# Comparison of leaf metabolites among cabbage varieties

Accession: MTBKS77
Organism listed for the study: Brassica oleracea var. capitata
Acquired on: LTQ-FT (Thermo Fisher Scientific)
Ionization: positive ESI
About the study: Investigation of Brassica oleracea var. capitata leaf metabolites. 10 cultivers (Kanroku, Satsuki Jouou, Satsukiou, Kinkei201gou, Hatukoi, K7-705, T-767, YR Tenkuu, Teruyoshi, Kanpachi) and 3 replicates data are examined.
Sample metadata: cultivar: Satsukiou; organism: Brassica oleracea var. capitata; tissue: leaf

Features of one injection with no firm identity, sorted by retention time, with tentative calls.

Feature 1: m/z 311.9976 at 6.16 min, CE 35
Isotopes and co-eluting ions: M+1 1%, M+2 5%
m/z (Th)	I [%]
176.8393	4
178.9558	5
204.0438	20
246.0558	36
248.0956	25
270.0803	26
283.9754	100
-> Likely inorganic or metal-containing ion. A better scan would help confirm this. Confidence 0.78.

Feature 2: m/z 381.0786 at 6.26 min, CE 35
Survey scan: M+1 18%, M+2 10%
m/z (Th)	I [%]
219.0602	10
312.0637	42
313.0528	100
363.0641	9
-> Likely inorganic or metal-containing ion. A better scan would help confirm this. Confidence 0.78.

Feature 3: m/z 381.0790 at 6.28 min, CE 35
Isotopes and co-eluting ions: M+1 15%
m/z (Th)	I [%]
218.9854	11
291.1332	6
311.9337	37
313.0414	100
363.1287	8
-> Likely inorganic or metal-containing ion. A better scan would help confirm this. Confidence 0.78.
